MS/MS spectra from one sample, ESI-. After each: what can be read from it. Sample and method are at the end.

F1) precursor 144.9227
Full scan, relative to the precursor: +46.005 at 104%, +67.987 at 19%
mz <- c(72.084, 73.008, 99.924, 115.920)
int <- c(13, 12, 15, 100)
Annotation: Reads as inorganic or metal-containing ion. Elutes at 3.6 min. CE 57.

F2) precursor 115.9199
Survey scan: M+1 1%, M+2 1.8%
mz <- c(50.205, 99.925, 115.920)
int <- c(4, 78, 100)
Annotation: Reads as inorganic or metal-containing ion. This scan alone may not settle the call. Elutes at 3.6 min. CE 57.

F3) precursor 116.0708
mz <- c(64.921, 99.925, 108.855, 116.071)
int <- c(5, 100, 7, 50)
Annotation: Best ion formula, uncertain: C5H10NO2-. The spectrum may be mixed. Elutes at 3.6 min. CE 57.

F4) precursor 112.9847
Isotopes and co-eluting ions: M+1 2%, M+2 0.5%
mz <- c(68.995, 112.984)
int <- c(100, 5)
annotation <- c("CF3- loss of CO2", "C2F3O2- (precursor)")
Annotation: [M-H]- of C2HF3O2; best candidate, uncertain: Trifluoroacetic acid, O=C(O)C(F)(F)F. This scan alone may not settle the call. Elutes at 3.5 min. CE 57.
Ranked candidates for C2HF3O2 [M-H]-: 0.55 Trifluoroacetic acid, O=C(O)C(F)(F)F; 0.45 other

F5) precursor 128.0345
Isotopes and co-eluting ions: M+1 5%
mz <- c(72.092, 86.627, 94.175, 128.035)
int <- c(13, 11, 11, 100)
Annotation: Best ion formula, uncertain: C5H6NO3-. This scan alone may not settle the call. Elutes at 3.7 min. CE 57.

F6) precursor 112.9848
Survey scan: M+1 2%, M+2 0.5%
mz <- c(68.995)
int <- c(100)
annotation <- c("CF3- loss of CO2")
Annotation: [M-H]- of C2HF3O2, probably Trifluoroacetic acid, O=C(O)C(F)(F)F. This scan alone may not settle the call. Elutes at 3.7 min. CE 57.
Ranked candidates for C2HF3O2 [M-H]-: 0.77 Trifluoroacetic acid, O=C(O)C(F)(F)F; 0.23 other

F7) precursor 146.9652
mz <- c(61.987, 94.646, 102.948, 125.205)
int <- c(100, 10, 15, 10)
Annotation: Reads as inorganic or metal-containing ion. This scan alone may not settle the call. Elutes at 3.8 min. CE 57.

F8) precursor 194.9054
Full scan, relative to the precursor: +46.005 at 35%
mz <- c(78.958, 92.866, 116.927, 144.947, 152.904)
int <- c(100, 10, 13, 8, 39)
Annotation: Reads as inorganic or metal-containing ion. This scan alone may not settle the call. Elutes at 3.7 min. CE 57.

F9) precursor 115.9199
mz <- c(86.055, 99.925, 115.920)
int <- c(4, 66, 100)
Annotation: Reads as inorganic or metal-containing ion. This scan alone may not settle the call. The spectrum may be mixed. Elutes at 3.6 min. CE 57.

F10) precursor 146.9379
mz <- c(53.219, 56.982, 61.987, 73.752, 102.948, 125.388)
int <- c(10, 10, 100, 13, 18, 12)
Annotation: Reads as inorganic or metal-containing ion. This scan alone may not settle the call. The spectrum may be mixed. Elutes at 3.7 min. CE 57.

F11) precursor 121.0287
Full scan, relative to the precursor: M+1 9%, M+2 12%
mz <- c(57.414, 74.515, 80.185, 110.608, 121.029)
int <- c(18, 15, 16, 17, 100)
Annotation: Best ion formula, uncertain: C7H5O2-. Possibly formed in the source. Elutes at 3.7 min. CE 57.

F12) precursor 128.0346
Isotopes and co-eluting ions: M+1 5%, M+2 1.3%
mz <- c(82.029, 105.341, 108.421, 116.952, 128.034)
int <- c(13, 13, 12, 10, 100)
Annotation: The ion is C5H6NO3-. This scan alone may not settle the call. Elutes at 3.6 min. CE 57.

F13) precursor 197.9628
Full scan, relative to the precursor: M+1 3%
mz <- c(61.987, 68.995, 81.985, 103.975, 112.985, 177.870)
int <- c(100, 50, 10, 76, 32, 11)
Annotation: Reads as salt cluster ion (C2NO5F3Na-). Elutes at 3.6 min. CE 57.

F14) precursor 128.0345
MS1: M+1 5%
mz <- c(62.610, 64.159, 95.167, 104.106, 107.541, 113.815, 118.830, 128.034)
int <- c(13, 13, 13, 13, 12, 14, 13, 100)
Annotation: Best ion formula, uncertain: C5H6NO3-. This scan alone may not settle the call. Elutes at 3.8 min. CE 57.

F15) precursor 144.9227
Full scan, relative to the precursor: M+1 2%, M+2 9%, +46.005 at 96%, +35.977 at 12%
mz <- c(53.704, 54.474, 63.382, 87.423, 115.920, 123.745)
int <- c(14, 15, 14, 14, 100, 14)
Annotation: Reads as iron adduct ion (FeC2HO4-). This scan alone may not settle the call. Elutes at 3.6 min. CE 57.

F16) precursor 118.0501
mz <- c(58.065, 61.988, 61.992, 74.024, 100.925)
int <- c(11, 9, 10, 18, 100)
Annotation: Best ion formula, uncertain: C4H8NO3-. The spectrum may be mixed. Elutes at 3.5 min. CE 57.

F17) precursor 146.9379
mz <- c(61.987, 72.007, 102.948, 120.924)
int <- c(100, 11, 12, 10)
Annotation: Reads as inorganic or metal-containing ion. The spectrum may be mixed. Elutes at 3.8 min. CE 57.

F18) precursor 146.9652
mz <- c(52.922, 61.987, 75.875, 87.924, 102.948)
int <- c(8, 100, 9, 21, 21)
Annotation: Reads as inorganic or metal-containing ion. This scan alone may not settle the call. The spectrum may be mixed. Elutes at 3.6 min. CE 57.

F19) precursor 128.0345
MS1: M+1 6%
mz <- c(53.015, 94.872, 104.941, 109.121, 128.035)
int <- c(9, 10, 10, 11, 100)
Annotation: Best ion formula, uncertain: C5H6NO3-. Elutes at 3.6 min. CE 57.

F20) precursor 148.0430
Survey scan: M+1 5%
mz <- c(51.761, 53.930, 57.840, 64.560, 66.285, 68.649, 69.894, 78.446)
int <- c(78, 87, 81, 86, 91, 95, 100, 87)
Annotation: Best ion formula, uncertain: C5H8NO4-. What was isolated is the M+2 isotope of that ion. Elutes at 3.8 min. CE 57.

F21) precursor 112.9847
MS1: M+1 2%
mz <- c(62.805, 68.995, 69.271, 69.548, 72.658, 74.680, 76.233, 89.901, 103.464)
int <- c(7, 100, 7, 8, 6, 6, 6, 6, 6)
annotation <- c(NA, "CF3- loss of CO2", NA, NA, NA, NA, NA, NA, NA)
Annotation: [M-H]- of C2HF3O2, probably Trifluoroacetic acid, O=C(O)C(F)(F)F. This scan alone may not settle the call. Elutes at 3.8 min. CE 57.
Ranked candidates for C2HF3O2 [M-H]-: 0.77 Trifluoroacetic acid, O=C(O)C(F)(F)F; 0.23 other

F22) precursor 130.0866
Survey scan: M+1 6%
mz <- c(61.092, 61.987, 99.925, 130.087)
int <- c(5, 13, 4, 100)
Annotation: Best ion formula, uncertain: C6H12NO2-. Elutes at 3.8 min. CE 57.

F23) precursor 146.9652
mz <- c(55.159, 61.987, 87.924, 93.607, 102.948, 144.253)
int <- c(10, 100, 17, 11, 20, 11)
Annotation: Reads as inorganic or metal-containing ion. This scan alone may not settle the call. The spectrum may be mixed. Elutes at 3.7 min. CE 57.

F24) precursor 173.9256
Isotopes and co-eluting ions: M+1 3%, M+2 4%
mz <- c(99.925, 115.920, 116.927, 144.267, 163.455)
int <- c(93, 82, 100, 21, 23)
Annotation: Reads as metal adduct ion. Elutes at 3.5 min. CE 57.

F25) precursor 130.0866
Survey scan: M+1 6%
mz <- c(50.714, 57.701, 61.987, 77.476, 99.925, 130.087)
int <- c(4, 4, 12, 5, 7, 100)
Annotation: Best ion formula, uncertain: C6H12NO2-. This scan alone may not settle the call. Elutes at 3.7 min. CE 57.

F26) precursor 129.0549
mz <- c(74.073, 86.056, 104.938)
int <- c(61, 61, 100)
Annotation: Best ion formula, uncertain: C6H9O3-. Some main peaks are unassigned, so the spectrum may be mixed. The spectrum may be mixed. Elutes at 3.8 min. CE 57.

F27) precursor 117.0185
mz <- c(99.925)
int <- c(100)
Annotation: The ion is C4H5O4-. The spectrum may be mixed. Elutes at 3.6 min. CE 57.

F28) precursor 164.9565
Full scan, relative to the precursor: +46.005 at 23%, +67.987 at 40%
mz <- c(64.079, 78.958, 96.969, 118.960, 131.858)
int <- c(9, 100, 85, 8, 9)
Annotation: Reads as inorganic or metal-containing ion. Elutes at 3.6 min. CE 57.

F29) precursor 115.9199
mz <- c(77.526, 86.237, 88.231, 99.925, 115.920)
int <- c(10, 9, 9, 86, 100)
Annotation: Reads as inorganic or metal-containing ion. This scan alone may not settle the call. The spectrum may be mixed. Elutes at 3.8 min. CE 57.

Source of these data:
MS platform: Thermo Q Exactive HF hybrid Orbitrap
Sample metadata: medium: Brain Heart Infusion; run type: medium control; material: bacterial growth medium; dose: 20 µM; treatment: Moclobemide; chromatography: HILIC; ACQUITY UPLC BEH Amide (150 x 2.1mm,1.7um)
Study: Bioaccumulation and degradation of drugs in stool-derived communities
